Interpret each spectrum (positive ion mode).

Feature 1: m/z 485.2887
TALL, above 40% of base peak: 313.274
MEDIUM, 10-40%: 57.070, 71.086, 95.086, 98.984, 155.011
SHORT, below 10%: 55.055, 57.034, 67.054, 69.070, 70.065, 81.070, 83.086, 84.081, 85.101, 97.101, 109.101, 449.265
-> Tentatively the lipid LPG 16:0 (C22H45O9P, [M+H]+). Retention 7.1 min.
Peak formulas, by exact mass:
  55.055 C4H7+
  57.034 C3H5O+
  57.070 C4H9+
  67.054 C5H7+
  69.070 C5H9+
  71.086 C5H11+
  81.070 C6H9+
  83.086 C6H11+
  85.101 C6H13+
  95.086 C7H11+
  98.984 H4O4P+
  109.101 C8H13+
  155.011 C3H8O5P+
  313.274 C19H37O3+
  449.265 C22H42O7P+ loss of 2 H2O

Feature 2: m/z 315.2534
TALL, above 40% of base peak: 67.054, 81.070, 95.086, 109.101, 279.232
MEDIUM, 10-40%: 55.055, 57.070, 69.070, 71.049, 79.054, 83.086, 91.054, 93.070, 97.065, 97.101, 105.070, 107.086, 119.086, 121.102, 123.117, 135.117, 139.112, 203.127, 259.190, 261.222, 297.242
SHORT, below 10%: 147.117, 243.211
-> Tentatively the lipid FA 18:1;O2 (C18H34O4, [M+H]+). Retention 7.1 min.
Peak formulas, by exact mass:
  55.055 C4H7+
  57.070 C4H9+
  67.054 C5H7+
  69.070 C5H9+
  71.049 C4H7O+
  79.054 C6H7+
  81.070 C6H9+
  83.086 C6H11+
  91.054 C7H7+
  93.070 C7H9+
  95.086 C7H11+
  97.065 C6H9O+
  97.101 C7H13+
  105.070 C8H9+
  107.086 C8H11+
  109.101 C8H13+
  119.086 C9H11+
  121.102 C9H13+
  123.117 C9H15+
  135.117 C10H15+
  139.112 C9H15O+
  147.117 C11H15+
  203.127 C10H19O4+
  243.211 C18H27+ loss of H8O4
  259.190 C14H27O4+ loss of C4H8
  261.222 C18H29O+ loss of 3 H2O
  279.232 C18H31O2+ loss of 2 H2O
  297.242 C18H33O3+ loss of H2O

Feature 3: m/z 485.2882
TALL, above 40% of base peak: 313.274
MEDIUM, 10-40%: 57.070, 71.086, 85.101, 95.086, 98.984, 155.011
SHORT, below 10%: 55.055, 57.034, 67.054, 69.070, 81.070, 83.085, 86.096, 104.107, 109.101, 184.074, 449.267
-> Tentatively the lipid LPG 16:0 (C22H45O9P, [M+H]+). Retention 7.2 min.
Peak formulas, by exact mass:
  57.034 C3H5O+
  57.070 C4H9+
  67.054 C5H7+
  69.070 C5H9+
  71.086 C5H11+
  81.070 C6H9+
  83.085 C6H11+
  85.101 C6H13+
  95.086 C7H11+
  98.984 H4O4P+
  109.101 C8H13+
  155.011 C3H8O5P+
  313.274 C19H37O3+
  449.267 C22H42O7P+ loss of 2 H2O

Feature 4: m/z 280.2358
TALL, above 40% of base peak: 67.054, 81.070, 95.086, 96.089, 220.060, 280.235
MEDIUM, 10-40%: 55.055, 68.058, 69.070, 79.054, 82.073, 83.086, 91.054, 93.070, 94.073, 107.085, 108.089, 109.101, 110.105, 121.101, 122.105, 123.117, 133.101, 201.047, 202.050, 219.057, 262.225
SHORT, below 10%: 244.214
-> Composition C18H31O2+; not identified further. Likely class: Fatty Acyls. The selected precursor is its M+1 isotope peak. Retention 7.2 min.

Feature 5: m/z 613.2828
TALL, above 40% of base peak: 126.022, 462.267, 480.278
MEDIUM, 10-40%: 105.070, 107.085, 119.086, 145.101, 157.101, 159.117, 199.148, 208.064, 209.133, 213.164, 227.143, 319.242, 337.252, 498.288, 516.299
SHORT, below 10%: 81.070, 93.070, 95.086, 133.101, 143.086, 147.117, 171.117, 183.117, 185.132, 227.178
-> Composition C26H49N2O10S2+; not identified further. Retention 7.2 min.
Peak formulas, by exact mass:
  81.070 C6H9+
  93.070 C7H9+
  95.086 C7H11+
  105.070 C8H9+
  107.085 C8H11+
  119.086 C9H11+
  126.022 C2H8NO3S+
  133.101 C10H13+
  143.086 C11H11+
  145.101 C11H13+
  147.117 C11H15+
  157.101 C12H13+
  159.117 C12H15+
  171.117 C13H15+
  183.117 C14H15+
  185.132 C14H17+
  199.148 C15H19+
  208.064 C7H14NO4S+
  213.164 C16H21+
  227.143 C16H19O+
  516.299 C26H46NO7S+ loss of H3NO3S

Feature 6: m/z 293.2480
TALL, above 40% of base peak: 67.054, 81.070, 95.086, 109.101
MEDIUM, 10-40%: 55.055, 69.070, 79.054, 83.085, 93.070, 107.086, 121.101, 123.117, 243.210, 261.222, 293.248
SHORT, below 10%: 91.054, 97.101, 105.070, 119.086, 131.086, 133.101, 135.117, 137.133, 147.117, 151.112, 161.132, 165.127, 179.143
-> Tentatively the lipid FA 18:3 methyl ester (C19H32O2, [M+H]+). Retention 7.2 min.
Peak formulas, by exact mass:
  55.055 C4H7+
  67.054 C5H7+
  69.070 C5H9+
  79.054 C6H7+
  81.070 C6H9+
  83.085 C6H11+
  91.054 C7H7+
  93.070 C7H9+
  95.086 C7H11+
  97.101 C7H13+
  105.070 C8H9+
  107.086 C8H11+
  109.101 C8H13+
  119.086 C9H11+
  121.101 C9H13+
  123.117 C9H15+
  131.086 C10H11+
  133.101 C10H13+
  135.117 C10H15+
  137.133 C10H17+
  147.117 C11H15+
  151.112 C10H15O+
  161.132 C12H17+
  165.127 C11H17O+
  179.143 C12H19O+
  243.210 C18H27+ loss of CH6O2
  261.222 C18H29O+ loss of CH4O
  293.248 C19H33O2+ precursor

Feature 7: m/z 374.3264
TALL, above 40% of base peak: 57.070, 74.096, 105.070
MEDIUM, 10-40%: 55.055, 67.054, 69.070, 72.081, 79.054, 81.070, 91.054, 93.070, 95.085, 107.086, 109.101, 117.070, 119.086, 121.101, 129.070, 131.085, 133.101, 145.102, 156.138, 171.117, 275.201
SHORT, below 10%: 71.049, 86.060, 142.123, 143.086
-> Ranked ion formulas (unconfirmed): C21H44NO4+ 0.85. If C21H44NO4+: main product ions: 171.117 C13H15+, 156.138 C9H18NO+, 145.102 C11H13+, 143.086 C11H11+, 133.101 C10H13+, 131.085 C10H11+, 129.070 C10H9+, 121.101 C9H13+, 119.086 C9H11+, 117.070 C9H9+, 109.101 C8H13+, 107.086 C8H11+, 105.070 C8H9+, 95.085 C7H11+, 93.070 C7H9+, 91.054 C7H7+, 81.070 C6H9+, 79.054 C6H7+, 71.049 C4H7O+, 69.070 C5H9+, 67.054 C5H7+, 57.070 C4H9+, 55.055 C4H7+. Retention 7.2 min.

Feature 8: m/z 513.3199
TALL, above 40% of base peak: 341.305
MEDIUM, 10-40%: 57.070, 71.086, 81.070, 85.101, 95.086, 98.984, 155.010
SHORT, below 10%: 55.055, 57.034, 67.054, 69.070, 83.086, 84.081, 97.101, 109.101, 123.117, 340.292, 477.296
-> Probably LPG 18:0, C24H49O9P, as [M+H]+. Retention 7.2 min.
Peak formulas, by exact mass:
  55.055 C4H7+
  57.034 C3H5O+
  57.070 C4H9+
  67.054 C5H7+
  69.070 C5H9+
  71.086 C5H11+
  81.070 C6H9+
  83.086 C6H11+
  85.101 C6H13+
  95.086 C7H11+
  97.101 C7H13+
  98.984 H4O4P+
  109.101 C8H13+
  155.010 C3H8O5P+
  341.305 C21H41O3+
  477.296 C24H46O7P+ loss of 2 H2O

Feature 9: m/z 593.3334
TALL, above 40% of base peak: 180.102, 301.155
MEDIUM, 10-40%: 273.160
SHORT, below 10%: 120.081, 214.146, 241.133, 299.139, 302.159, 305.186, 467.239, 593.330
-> Likely formula C33H44N4O6 ([M+H]+, ion C33H45N4O6+). Retention 7.2 min.
Candidates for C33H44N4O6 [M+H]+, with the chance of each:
  0.30 Urobilinogen, CCC1=C(C)C(Cc2[nH]c(Cc3[nH]c(CC4NC(=O)C(C)=C4CC)c(C)c3CCC(=O)O)c(CCC(=O)O)c2C)NC1=O
  0.70 something else
Peak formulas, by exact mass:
  180.102 C10H14NO2+
  273.160 C16H21N2O2+
  301.155 C17H21N2O3+
  305.186 C17H25N2O3+
  593.330 C33H45N4O6+ precursor

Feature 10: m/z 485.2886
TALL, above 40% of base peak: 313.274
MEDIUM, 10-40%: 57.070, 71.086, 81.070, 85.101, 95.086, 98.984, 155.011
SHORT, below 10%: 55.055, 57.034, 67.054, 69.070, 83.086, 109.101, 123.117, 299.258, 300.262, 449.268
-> Tentatively the lipid LPG 16:0 (C22H45O9P, [M+H]+). Retention 7.2 min.
Peak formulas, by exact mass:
  55.055 C4H7+
  57.034 C3H5O+
  57.070 C4H9+
  67.054 C5H7+
  69.070 C5H9+
  71.086 C5H11+
  81.070 C6H9+
  83.086 C6H11+
  85.101 C6H13+
  95.086 C7H11+
  98.984 H4O4P+
  109.101 C8H13+
  155.011 C3H8O5P+
  299.258 C18H35O3+
  313.274 C19H37O3+
  449.268 C22H42O7P+ loss of 2 H2O

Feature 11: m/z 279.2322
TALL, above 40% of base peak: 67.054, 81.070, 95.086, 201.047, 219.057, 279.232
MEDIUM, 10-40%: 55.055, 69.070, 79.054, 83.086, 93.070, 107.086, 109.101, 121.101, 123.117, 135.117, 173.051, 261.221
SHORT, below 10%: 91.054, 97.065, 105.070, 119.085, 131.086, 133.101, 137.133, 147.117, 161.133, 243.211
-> Composition C18H31O2+; not identified further. Retention 7.2 min.
Peak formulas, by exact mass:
  55.055 C4H7+
  67.054 C5H7+
  69.070 C5H9+
  79.054 C6H7+
  81.070 C6H9+
  83.086 C6H11+
  91.054 C7H7+
  93.070 C7H9+
  95.086 C7H11+
  97.065 C6H9O+
  105.070 C8H9+
  107.086 C8H11+
  109.101 C8H13+
  119.085 C9H11+
  121.101 C9H13+
  123.117 C9H15+
  131.086 C10H11+
  133.101 C10H13+
  135.117 C10H15+
  137.133 C10H17+
  147.117 C11H15+
  161.133 C12H17+
  243.211 C18H27+ loss of 2 H2O
  261.221 C18H29O+ loss of H2O
  279.232 C18H31O2+ precursor

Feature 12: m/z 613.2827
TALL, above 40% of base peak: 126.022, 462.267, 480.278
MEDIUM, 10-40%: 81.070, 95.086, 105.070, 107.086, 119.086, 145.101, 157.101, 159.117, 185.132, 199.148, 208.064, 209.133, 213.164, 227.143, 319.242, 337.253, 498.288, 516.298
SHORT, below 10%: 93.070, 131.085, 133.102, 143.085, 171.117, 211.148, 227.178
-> Composition C26H49N2O10S2+; not identified further. Retention 7.2 min.
Peak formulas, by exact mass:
  81.070 C6H9+
  93.070 C7H9+
  95.086 C7H11+
  105.070 C8H9+
  107.086 C8H11+
  119.086 C9H11+
  126.022 C2H8NO3S+
  131.085 C10H11+
  133.102 C10H13+
  143.085 C11H11+
  145.101 C11H13+
  157.101 C12H13+
  159.117 C12H15+
  171.117 C13H15+
  185.132 C14H17+
  199.148 C15H19+
  208.064 C7H14NO4S+
  211.148 C16H19+
  213.164 C16H21+
  227.143 C16H19O+
  516.298 C26H46NO7S+ loss of H3NO3S

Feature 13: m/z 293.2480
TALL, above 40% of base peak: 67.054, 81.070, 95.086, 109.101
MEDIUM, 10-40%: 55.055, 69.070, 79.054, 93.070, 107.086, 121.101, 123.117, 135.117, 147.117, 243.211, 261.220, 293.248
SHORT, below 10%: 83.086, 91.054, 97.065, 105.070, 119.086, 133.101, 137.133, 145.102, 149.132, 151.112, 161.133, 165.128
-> Tentatively the lipid FA 18:3 methyl ester (C19H32O2, [M+H]+). Retention 7.2 min.
Peak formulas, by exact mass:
  55.055 C4H7+
  67.054 C5H7+
  69.070 C5H9+
  79.054 C6H7+
  81.070 C6H9+
  83.086 C6H11+
  91.054 C7H7+
  93.070 C7H9+
  95.086 C7H11+
  97.065 C6H9O+
  105.070 C8H9+
  107.086 C8H11+
  109.101 C8H13+
  119.086 C9H11+
  121.101 C9H13+
  123.117 C9H15+
  133.101 C10H13+
  135.117 C10H15+
  137.133 C10H17+
  145.102 C11H13+
  147.117 C11H15+
  149.132 C11H17+
  151.112 C10H15O+
  161.133 C12H17+
  165.128 C11H17O+
  243.211 C18H27+ loss of CH6O2
  293.248 C19H33O2+ precursor

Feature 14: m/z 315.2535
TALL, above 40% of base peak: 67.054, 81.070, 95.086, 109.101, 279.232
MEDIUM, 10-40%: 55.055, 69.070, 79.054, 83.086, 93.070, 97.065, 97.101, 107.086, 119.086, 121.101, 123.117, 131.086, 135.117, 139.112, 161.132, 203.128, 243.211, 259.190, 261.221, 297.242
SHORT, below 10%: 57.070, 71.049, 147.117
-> Tentatively the lipid FA 18:1;O2 (C18H34O4, [M+H]+). Retention 7.3 min.
Peak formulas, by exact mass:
  55.055 C4H7+
  57.070 C4H9+
  67.054 C5H7+
  69.070 C5H9+
  71.049 C4H7O+
  79.054 C6H7+
  81.070 C6H9+
  83.086 C6H11+
  93.070 C7H9+
  95.086 C7H11+
  97.065 C6H9O+
  97.101 C7H13+
  107.086 C8H11+
  109.101 C8H13+
  119.086 C9H11+
  121.101 C9H13+
  123.117 C9H15+
  131.086 C10H11+
  135.117 C10H15+
  139.112 C9H15O+
  147.117 C11H15+
  161.132 C12H17+
  203.128 C10H19O4+
  243.211 C18H27+ loss of H8O4
  259.190 C14H27O4+ loss of C4H8
  261.221 C18H29O+ loss of 3 H2O
  279.232 C18H31O2+ loss of 2 H2O
  297.242 C18H33O3+ loss of H2O

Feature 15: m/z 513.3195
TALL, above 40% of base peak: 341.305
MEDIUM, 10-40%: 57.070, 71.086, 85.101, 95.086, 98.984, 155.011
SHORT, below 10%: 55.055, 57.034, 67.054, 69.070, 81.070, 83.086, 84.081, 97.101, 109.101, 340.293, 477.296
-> Probably LPG 18:0, C24H49O9P, as [M+H]+. Retention 7.3 min.
Peak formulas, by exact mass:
  55.055 C4H7+
  57.034 C3H5O+
  57.070 C4H9+
  67.054 C5H7+
  69.070 C5H9+
  71.086 C5H11+
  81.070 C6H9+
  83.086 C6H11+
  85.101 C6H13+
  95.086 C7H11+
  97.101 C7H13+
  98.984 H4O4P+
  109.101 C8H13+
  155.011 C3H8O5P+
  341.305 C21H41O3+

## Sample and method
Sample origin: Mus musculus
Instrument: Q Exactive
Study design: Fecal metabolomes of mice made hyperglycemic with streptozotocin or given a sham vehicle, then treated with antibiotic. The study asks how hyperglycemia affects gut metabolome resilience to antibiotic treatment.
Material: feces
Strain: C57BL/6J
Method: Q Exactive
Title: Hyperglycemic Gut Antibiotic Resilience
Tags: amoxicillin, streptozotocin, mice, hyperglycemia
